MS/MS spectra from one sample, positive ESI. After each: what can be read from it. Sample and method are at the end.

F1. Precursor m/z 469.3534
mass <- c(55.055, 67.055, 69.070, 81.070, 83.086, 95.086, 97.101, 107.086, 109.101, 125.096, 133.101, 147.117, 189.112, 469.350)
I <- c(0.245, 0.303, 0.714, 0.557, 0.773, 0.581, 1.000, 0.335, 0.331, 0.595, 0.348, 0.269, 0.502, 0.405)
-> Low-mass fragments fit 147.117 C11H15+, 133.101 C10H13+, 125.096 C8H13O+, 109.101 C8H13+, 107.086 C8H11+, 97.101 C7H13+, 95.086 C7H11+, 83.086 C6H11+, 81.070 C6H9+, 69.070 C5H9+, 67.055 C5H7+, 55.055 C4H7+. Formula: undetermined. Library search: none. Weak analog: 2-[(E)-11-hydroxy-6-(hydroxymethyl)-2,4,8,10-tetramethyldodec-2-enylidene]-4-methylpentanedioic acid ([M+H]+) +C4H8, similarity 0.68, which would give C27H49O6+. Retention 6.9 min.

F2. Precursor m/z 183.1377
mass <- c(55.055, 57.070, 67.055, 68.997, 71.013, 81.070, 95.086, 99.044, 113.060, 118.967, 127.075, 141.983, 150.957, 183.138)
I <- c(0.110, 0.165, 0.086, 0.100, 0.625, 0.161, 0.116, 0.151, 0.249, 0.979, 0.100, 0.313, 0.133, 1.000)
ann <- c("C4H7+", "C4H9+", "C5H7+", "C3HO2+", "C3H3O2+", "C6H9+", "C7H11+ (loss of C4H8O2)", "C5H7O2+ (loss of C6H12)", "C6H9O2+ (loss of C5H10)", NA, "C7H11O2+ (loss of C4H8)", NA, NA, "C11H19O2+ precursor")
-> Ion formula probably C11H19O2+. (p = 0.68). Retention 6.9 min.
Structure candidates for C11H18O2 [M+H]+, most likely first: 2-hexyl-2,3-dihydropyran-4-one, CCCCCCC1CC(=O)C=CO1, p=21%; 4-hexyl-3-hydroxycyclopent-2-en-1-one, CCCCCCC1CC(=O)C=C1O, p=9%; undec-1-ene-1,3-dione, CCCCCCCCC(=O)C=C=O, p=7%; 2,2-dipropyl-3H-pyran-4-one, CCCC1(CCC)CC(=O)C=CO1, p=3%; not listed, p=60%

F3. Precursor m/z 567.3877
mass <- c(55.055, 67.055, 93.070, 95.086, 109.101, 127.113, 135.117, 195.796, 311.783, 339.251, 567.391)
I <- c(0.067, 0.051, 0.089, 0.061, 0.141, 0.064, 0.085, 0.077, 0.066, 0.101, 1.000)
ann <- c("C4H7+", "C5H7+", "C7H9+", "C7H11+", "C8H13+", "C8H15O+", "C10H15+", NA, NA, NA, "C32H55O8+ precursor")
-> Ion formula probably C32H55O8+. (p = 0.74). Retention 6.9 min.
Structure candidates for C32H54O8 [M+H]+, most likely first: C=CCCCCCCCC(=O)OCC(=O)OC(CC=CCCCCCCCC(=O)OCC(=O)O)CCCCCC, p=27%; amphidinolide B6, C=C1C=C(C)C(C)CC(O)CC(=O)C(O)C(O)C(C)CC(C)OC(=O)C(C)C(O)CCCCC2OC2CC(C)C1, p=7%; not listed, p=66%

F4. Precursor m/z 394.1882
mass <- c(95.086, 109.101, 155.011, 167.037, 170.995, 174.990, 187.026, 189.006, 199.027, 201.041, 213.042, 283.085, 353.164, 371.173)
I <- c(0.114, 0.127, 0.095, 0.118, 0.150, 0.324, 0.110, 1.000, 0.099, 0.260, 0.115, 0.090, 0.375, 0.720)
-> Low-mass fragments fit 109.101 C8H13+, 95.086 C7H11+. Formula: undetermined. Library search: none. Retention 6.9 min.

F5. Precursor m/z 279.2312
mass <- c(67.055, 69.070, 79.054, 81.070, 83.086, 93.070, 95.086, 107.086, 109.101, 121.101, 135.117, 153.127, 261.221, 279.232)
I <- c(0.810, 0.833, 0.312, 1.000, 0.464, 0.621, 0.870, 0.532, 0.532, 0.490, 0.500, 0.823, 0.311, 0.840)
ann <- c("C5H7+", "C5H9+", "C6H7+", "C6H9+", "C6H11+", "C7H9+", "C7H11+", "C8H11+", "C8H13+", "C9H13+", "C10H15+", "C10H17O+", "C18H29O+ (loss of H2O)", "C18H31O2+ precursor")
-> The ion is C18H31O2+. (p = 1.00). Retention 6.9 min.

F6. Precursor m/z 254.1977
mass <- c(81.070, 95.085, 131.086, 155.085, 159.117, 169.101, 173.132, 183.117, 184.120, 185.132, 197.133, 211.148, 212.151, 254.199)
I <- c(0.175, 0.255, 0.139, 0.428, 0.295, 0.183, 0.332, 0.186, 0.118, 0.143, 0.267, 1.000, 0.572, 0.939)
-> The ion is C19H25+. What was isolated is the M+1 isotope of that ion. (p = 0.96). Retention 6.9 min.

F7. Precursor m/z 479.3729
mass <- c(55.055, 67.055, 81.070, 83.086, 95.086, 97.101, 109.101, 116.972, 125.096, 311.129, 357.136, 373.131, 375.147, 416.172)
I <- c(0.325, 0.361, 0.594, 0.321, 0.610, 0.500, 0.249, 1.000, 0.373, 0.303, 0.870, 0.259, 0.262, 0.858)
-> Low-mass fragments fit 125.096 C8H13O+, 109.101 C8H13+, 97.101 C7H13+, 95.086 C7H11+, 83.086 C6H11+, 81.070 C6H9+, 67.055 C5H7+, 55.055 C4H7+. Formula: undetermined. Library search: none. Retention 7.0 min.

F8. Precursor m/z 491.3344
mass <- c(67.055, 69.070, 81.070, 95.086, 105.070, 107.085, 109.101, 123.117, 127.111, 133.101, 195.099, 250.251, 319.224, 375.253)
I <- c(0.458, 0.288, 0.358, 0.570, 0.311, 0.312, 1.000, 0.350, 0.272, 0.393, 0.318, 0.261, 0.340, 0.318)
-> Low-mass fragments fit 133.101 C10H13+, 127.111 C8H15O+, 123.117 C9H15+, 109.101 C8H13+, 107.085 C8H11+, 105.070 C8H9+, 95.086 C7H11+, 81.070 C6H9+, 69.070 C5H9+, 67.055 C5H7+. Tentative formulas, best first: C29H47O6+ (score 0.10, explains 69%). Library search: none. Retention 7.0 min.

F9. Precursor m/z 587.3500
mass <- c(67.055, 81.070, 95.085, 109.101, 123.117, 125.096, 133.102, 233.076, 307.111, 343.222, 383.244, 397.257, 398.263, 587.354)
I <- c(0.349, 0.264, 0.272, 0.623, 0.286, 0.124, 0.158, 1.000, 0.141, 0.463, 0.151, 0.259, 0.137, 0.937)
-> Low-mass fragments fit 133.102 C10H13+, 125.096 C8H13O+, 123.117 C9H15+, 109.101 C8H13+, 95.085 C7H11+, 81.070 C6H9+, 67.055 C5H7+. Formula: undetermined. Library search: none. Retention 7.0 min.

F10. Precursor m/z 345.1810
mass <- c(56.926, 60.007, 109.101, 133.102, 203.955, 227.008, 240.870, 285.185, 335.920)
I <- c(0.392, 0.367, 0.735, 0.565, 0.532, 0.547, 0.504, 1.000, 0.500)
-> Ion formula probably C19H25N2O4+. A better scan would help confirm this. Retention 7.0 min.

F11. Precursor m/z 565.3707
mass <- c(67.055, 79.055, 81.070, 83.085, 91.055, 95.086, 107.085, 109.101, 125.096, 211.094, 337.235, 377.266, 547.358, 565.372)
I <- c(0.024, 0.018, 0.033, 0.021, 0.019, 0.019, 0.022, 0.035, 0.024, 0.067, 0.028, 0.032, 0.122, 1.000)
ann <- c("C5H7+", "C6H7+", "C6H9+", "C6H11+", "C7H7+", "C7H11+", "C8H11+", "C8H13+", "C8H13O+", "C9H16NaO4+", "C18H34NaO4+", "C21H38NaO4+", NA, "C30H54NaO8+ precursor")
-> Ion formula probably C30H54NaO8+. (p = 0.61). Retention 7.0 min.

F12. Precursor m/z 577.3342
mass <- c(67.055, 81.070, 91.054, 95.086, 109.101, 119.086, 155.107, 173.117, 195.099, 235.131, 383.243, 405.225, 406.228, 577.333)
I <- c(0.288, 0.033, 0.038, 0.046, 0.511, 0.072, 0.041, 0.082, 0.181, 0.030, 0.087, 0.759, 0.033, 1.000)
ann <- c("C5H7+", "C6H9+", "C7H7+", "C7H11+", "C8H13+", "C9H11+", "C9H15O2+", "C9H17O3+", "C9H16NaO3+", "C12H20NaO3+", "C21H35O6+", "C21H34NaO6+", NA, "C30H50NaO9+ precursor")
-> Ion formula probably C30H50NaO9+. Retention 7.0 min.

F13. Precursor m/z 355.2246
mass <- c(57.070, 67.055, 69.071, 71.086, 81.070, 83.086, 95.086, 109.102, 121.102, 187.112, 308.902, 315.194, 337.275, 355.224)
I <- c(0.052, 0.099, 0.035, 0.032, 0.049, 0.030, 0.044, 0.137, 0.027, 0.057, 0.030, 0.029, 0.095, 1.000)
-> Low-mass fragments fit 121.102 C9H13+, 109.102 C8H13+, 95.086 C7H11+, 83.086 C6H11+, 81.070 C6H9+, 71.086 C5H11+. Formula: undetermined. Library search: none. Retention 7.0 min.

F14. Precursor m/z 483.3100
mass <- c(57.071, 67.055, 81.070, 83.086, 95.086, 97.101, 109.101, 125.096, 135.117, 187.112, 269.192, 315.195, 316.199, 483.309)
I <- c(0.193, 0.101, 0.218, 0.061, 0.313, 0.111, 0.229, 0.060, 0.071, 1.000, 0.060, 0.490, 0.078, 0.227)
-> Tentative formulas, best first: C30H43O5+ (score 0.84, explains 66%). Under C30H43O5+: fragment formulas: 315.195 C20H27O3+, 187.112 C13H15O+, 135.117 C10H15+, 125.096 C8H13O+, 109.101 C8H13+, 97.101 C7H13+, 95.086 C7H11+, 83.086 C6H11+, 81.070 C6H9+, 67.055 C5H7+, 57.071 C4H9+. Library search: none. Retention 7.1 min.

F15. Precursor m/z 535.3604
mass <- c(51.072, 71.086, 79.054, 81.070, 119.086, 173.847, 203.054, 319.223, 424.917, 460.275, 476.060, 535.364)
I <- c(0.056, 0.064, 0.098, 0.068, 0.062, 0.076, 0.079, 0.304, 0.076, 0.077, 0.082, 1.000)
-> Low-mass fragments fit 119.086 C9H11+, 81.070 C6H9+, 79.054 C6H7+, 71.086 C5H11+. Formula: undetermined. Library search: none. Retention 7.2 min.

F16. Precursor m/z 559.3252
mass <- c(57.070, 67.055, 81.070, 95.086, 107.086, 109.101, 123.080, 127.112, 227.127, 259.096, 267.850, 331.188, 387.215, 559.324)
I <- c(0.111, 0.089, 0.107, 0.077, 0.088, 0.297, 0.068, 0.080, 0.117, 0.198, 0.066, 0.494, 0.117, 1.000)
ann <- c("C4H9+", "C5H7+", "C6H9+", "C7H11+", "C8H11+", "C8H13+", "C8H11O+", "C8H15O+", "C12H19O4+", "C15H15O4+", NA, "C18H28NaO4+", "C21H32NaO5+", "C30H48NaO8+ precursor")
-> Ion formula probably C30H48NaO8+. This ion alone may not settle the call. (p = 0.55). Retention 7.2 min.

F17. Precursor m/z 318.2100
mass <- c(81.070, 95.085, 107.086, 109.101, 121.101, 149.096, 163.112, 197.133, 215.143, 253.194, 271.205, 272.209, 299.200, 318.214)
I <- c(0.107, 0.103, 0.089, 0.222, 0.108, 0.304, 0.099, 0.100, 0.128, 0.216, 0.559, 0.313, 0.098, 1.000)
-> Low-mass fragments fit 109.101 C8H13+, 107.086 C8H11+, 95.085 C7H11+, 81.070 C6H9+. Formula: undetermined. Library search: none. Retention 7.2 min.

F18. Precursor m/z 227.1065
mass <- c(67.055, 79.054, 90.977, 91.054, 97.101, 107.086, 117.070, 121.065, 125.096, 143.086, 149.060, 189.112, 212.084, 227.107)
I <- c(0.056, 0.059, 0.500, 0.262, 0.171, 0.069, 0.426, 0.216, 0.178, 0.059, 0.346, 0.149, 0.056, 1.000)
ann <- c("C5H7+", "C6H7+", NA, "C7H7+", NA, "C8H11+", "C9H9+", "C8H9O+", NA, "C11H11+ (loss of C4H4O2)", "C9H9O2+ (loss of C6H6)", NA, "C14H12O2+•", "C15H15O2+ precursor")
-> The ion is C15H15O2+. (p = 0.94). Retention 7.2 min.
Structure candidates for C15H14O2 [M+H]+, most likely first: Pinosylvin methyl ether, COc1cc(O)cc(C=Cc2ccccc2)c1, p=33%; not listed, p=67%

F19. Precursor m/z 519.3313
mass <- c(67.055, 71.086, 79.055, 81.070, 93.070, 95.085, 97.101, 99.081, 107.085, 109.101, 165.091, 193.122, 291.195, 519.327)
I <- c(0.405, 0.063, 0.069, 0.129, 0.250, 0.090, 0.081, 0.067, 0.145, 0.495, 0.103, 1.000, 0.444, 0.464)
ann <- c("C5H7+", "C5H11+", "C6H7+", "C6H9+", "C7H9+", "C7H11+", "C7H13+", "C6H11O+", "C8H11+", "C8H13+", "C10H13O2+", "C12H17O2+", "C18H27O3+", "C30H47O7+ precursor")
-> Ion formula probably C30H47O7+. This ion alone may not settle the call. (p = 0.53). Retention 7.2 min.

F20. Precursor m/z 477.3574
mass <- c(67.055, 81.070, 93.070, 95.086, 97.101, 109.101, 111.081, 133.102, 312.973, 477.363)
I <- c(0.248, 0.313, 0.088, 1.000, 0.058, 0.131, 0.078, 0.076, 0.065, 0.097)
ann <- c("C5H7+", "C6H9+", "C7H9+", "C7H11+", "C7H13+", "C8H13+", "C7H11O+", "C10H13+", NA, "C29H49O5+ precursor")
-> Ion formula probably C29H49O5+. A better scan would help confirm this. (p = 0.77). Retention 7.2 min.

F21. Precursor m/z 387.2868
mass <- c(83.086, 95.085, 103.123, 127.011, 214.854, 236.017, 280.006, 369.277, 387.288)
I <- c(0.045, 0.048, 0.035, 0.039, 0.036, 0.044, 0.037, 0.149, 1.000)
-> Mass differences fit H2O to 369.277. Low-mass fragments fit 103.123 C5H15N2+, 95.085 C7H11+, 83.086 C6H11+. Tentative formulas, best first: C21H35N6O+ (score 0.34, explains 56%). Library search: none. Retention 7.3 min.

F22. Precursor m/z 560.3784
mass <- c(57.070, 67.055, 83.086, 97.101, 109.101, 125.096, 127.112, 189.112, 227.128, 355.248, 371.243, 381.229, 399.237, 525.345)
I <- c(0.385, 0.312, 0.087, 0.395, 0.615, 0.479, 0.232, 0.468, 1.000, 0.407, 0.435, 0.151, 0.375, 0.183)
ann <- c("C4H9+", "C5H7+", "C6H11+", "C7H13+", "C8H13+", "C8H13O+", "C8H15O+", "C9H17O4+", "C12H19O4+", "C20H35O5+", "C20H35O6+", NA, "C21H35O7+", NA)
-> Ion formula probably C29H54NO9+. Retention 7.3 min.

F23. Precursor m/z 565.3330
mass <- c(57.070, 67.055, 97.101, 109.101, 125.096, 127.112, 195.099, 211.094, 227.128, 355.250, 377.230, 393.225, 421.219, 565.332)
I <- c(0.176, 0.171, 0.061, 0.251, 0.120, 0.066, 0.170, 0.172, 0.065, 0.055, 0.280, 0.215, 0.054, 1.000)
ann <- c("C4H9+", "C5H7+", "C7H13+", "C8H13+", "C8H13O+", "C8H15O+", "C9H16NaO3+", "C9H16NaO4+", "C12H19O4+", NA, "C20H34NaO5+", "C20H34NaO6+", "C21H34NaO7+", "C29H50NaO9+ precursor")
-> Ion formula probably C29H50NaO9+. Retention 7.3 min.

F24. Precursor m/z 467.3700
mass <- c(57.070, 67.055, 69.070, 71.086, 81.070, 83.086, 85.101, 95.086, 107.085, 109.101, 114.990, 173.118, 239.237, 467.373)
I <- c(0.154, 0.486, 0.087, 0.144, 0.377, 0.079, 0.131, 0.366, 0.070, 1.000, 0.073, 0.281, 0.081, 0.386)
ann <- c("C4H9+", "C5H7+", "C5H9+", "C5H11+", "C6H9+", "C6H11+", "C6H13+", "C7H11+", "C8H11+", "C8H13+", NA, "C9H17O3+", "C16H31O+", "C28H51O5+ precursor")
-> Ion formula probably C28H51O5+. (p = 0.81). Retention 7.3 min.

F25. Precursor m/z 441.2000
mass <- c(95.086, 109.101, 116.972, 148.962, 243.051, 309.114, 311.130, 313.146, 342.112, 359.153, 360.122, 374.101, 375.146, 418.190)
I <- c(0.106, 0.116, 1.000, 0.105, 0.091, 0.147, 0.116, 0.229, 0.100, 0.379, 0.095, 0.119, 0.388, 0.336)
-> Low-mass fragments fit 109.101 C8H13+, 95.086 C7H11+. Formula: undetermined. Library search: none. Retention 7.5 min.

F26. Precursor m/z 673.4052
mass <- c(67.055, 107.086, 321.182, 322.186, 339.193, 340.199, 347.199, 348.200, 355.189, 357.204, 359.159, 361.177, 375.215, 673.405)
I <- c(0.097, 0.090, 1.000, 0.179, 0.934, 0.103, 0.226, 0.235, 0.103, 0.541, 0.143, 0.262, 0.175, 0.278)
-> Low-mass fragments fit 107.086 C8H11+, 67.055 C5H7+. Formula: undetermined. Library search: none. Retention 7.5 min.

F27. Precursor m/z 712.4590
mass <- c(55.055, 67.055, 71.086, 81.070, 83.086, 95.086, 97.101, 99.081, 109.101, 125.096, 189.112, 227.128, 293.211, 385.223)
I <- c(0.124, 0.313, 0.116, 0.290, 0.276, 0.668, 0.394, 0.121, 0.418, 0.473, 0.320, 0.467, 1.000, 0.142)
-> Low-mass fragments fit 125.096 C8H13O+, 109.101 C8H13+, 99.081 C6H11O+, 97.101 C7H13+, 95.086 C7H11+, 83.086 C6H11+, 81.070 C6H9+, 71.086 C5H11+, 67.055 C5H7+, 55.055 C4H7+. Formula: undetermined. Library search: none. Retention 7.5 min.

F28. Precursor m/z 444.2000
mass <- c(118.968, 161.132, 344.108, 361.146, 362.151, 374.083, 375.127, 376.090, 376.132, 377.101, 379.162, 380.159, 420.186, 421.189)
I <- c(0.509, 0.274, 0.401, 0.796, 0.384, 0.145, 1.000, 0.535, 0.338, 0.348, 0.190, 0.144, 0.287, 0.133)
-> Low-mass fragments fit 161.132 C12H17+. Formula: undetermined. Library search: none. Retention 7.5 min.

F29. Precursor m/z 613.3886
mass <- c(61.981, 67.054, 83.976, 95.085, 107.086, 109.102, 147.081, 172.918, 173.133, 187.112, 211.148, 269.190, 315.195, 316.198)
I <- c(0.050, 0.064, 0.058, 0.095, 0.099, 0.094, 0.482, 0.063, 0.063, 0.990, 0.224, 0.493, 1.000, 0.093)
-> Low-mass fragments fit 173.133 C13H17+, 109.102 C8H13+, 107.086 C8H11+, 95.085 C7H11+, 67.054 C5H7+. Tentative formulas, best first: C40H53O5+ (score 0.48, explains 81%); C28H57N2O12+ (score 0.09, explains 86%). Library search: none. Retention 7.5 min.

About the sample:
Acquired on: Q Exactive
Study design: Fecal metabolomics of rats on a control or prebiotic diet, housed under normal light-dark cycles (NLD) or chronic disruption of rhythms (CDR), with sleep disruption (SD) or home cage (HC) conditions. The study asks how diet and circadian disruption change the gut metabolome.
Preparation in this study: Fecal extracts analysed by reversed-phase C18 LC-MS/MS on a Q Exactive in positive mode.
Run type: medium control
Title: ONR Primary - Rat - fecal
Repository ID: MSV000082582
